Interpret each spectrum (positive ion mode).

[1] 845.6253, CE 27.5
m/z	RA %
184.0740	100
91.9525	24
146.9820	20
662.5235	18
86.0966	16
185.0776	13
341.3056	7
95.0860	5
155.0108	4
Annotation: Probably PC O-42:8, C50H86NO7P, as [M+H]+. What was isolated is the M+1 isotope of that ion. The spectrum may be mixed. Retention time: 9.9 min.

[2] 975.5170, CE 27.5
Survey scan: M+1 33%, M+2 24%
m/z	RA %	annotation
286.9906	100	C6H7O13+
907.5217	34
91.9495	28
91.9553	20
Annotation: Ion formula probably C48H79O20+. Retention time: 10.0 min.

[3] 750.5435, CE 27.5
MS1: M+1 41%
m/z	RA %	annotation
71.0858	100	C5H11+
57.0704	87	C4H9+
85.1015	73	C6H13+
57.0340	47	C3H5O+
609.5269	19	C41H69O3+ (loss of C2H8NO4P)
91.9527	12
99.1173	12	C7H15+
184.0742	11	C5H15NO4P+
88.0760	7	C4H10NO+
354.2796	6
113.1328	6	C8H17+
Annotation: Ion formula C43H77NO7P+; adduct and structure open. Class: Glycerophospholipids. This scan alone may not settle the call. Retention time: 10.0 min.

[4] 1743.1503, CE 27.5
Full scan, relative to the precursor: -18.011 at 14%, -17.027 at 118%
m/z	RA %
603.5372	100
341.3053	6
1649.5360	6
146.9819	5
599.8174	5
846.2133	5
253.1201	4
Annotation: Ion formula C90H170NO26P2+; adduct and structure open. This ion alone may not settle the call. Some main peaks are unassigned, so the spectrum may be mixed. Retention time: 9.9 min.

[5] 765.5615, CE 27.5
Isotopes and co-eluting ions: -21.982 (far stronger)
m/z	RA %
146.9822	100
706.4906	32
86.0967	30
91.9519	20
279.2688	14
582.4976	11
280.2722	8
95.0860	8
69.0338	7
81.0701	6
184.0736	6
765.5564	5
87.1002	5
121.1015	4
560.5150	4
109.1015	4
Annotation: Probably PC O-34:3, C42H80NO7P, as [M+Na]+. What was isolated is the M+1 isotope of that ion. Retention time: 10.2 min.

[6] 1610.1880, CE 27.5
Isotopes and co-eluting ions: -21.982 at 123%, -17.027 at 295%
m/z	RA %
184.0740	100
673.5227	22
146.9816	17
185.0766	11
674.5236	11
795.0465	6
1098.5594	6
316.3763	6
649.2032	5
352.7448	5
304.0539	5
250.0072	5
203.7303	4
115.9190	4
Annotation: Probably PC O-38:5, C46H84NO7P, as [2M+Na]+. This ion alone may not settle the call. Retention time: 10.3 min.

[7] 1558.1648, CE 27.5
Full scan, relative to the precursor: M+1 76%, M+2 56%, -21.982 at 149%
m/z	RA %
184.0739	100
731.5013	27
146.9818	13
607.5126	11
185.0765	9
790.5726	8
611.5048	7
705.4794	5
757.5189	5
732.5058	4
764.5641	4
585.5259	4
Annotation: Probably PC O-36:4, C44H82NO7P, as [2M+Na]+. This ion alone may not settle the call. Retention time: 10.1 min.

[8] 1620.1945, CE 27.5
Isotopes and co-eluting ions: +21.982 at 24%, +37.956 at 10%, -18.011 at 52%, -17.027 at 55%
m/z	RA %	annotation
184.0739	100	C5H15NO4P+
810.6049	5
Annotation: Probably PC 38:4, C46H84NO8P, as [2M+H]+. This ion alone may not settle the call. Retention time: 10.2 min.

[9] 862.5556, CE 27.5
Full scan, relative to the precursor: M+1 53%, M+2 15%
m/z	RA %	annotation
184.0739	100
146.9822	89	C2H5NaO4P+
611.5023	82
86.0967	35	C5H12N+
735.4933	30
185.0775	25
794.5675	22
589.5195	21
91.9485	14
91.9549	9
125.0001	5
Annotation: Ion formula probably C46H82NNaO10P+. This ion alone may not settle the call. Retention time: 10.2 min.

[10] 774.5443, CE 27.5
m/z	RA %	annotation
184.0740	100	C5H15NO4P+
185.0775	23
186.0783	9
Annotation: Ion formula C45H77NO7P+; adduct and structure open. Class: Glycerophospholipids. This scan alone may not settle the call. The spectrum may be mixed. Retention time: 9.8 min.

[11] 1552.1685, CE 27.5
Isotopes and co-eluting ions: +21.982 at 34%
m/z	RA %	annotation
184.0739	100	C5H15NO4P+
Annotation: Tentatively CCCCCCCCCCCCCC(=O)NC(COCCC(CCCCCCC)OC(=O)CCCCCCCCCCC)COP(=O)(O)OCCNC(=O)NCCOP(=O)(O)OCC(COCCC(CCCCCCC)OC(=O)CCCCCCCCCCC)NC(=O)CCCCCCCCCCCCC or a related isomer (C83H164N4O17P2, [M+H]+). This scan alone may not settle the call. Retention time: 10.2 min.
Ranked candidates for C83H164N4O17P2 [M+H]+: CCCCCCCCCCCCCC(=O)NC(COCCC(CCCCCCC)OC(=O)CCCCCCCCCCC)COP(=O)(O)OCCNC(=O)NCCOP(=O)(O)OCC(COCCC(CCCCCCC)OC(=O)CCCCCCCCCCC)NC(=O)CCCCCCCCCCCCC (54%) | none of these (46%)

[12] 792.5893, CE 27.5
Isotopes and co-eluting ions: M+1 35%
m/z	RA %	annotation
184.0739	100	C5H15NO4P+
86.0967	10	C5H12N+
146.9820	8
733.5084	6
609.5137	6
71.0858	5	C5H11+
57.0704	4	C4H9+
651.5398	4
Annotation: Probably PC O-38:6, C46H82NO7P, as [M+H]+. Retention time: 10.0 min.

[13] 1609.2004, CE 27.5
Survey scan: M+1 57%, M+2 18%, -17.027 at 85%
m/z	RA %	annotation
184.0739	100	C5H15NO4P+
185.0775	10
146.9820	9
198.0906	5
674.5256	4
Annotation: Ion formula probably C90H168N3O16P2+. Retention time: 10.3 min.

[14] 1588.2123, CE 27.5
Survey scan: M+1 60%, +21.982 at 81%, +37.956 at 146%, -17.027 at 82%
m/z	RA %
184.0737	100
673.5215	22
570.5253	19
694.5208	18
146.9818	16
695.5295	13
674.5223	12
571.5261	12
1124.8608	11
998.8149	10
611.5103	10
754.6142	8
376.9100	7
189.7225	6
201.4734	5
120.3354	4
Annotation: Ion formula C92H169N2O14P2+; adduct and structure open. This ion alone may not settle the call. Some main peaks are unassigned, so the spectrum may be mixed. Retention time: 10.3 min.

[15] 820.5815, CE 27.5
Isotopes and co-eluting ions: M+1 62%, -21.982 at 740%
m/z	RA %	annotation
184.0739	100	C5H15NO4P+
146.9822	44
637.5187	23
86.0967	16	C5H12N+
615.5363	8	C40H71O4+
91.9500	6
Annotation: C47H83NO8P+; most likely C47H82NO8P as [M+H]+. No structure assigned. Class: Glycerophospholipids. This scan alone may not settle the call. Retention time: 10.3 min.

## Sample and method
Organism: Mus musculus
Instrument: Thermo Q Exactive Orbitrap
Study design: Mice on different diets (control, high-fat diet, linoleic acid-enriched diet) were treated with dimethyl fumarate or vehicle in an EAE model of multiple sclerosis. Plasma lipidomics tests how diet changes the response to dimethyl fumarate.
Material: blood plasma
Medium: high-fat diet
Treatment: vehicle
Sample: chromatography: Reversed phase; Thermo Acclaim C30 (150 x 2.1mm,3um)
Title: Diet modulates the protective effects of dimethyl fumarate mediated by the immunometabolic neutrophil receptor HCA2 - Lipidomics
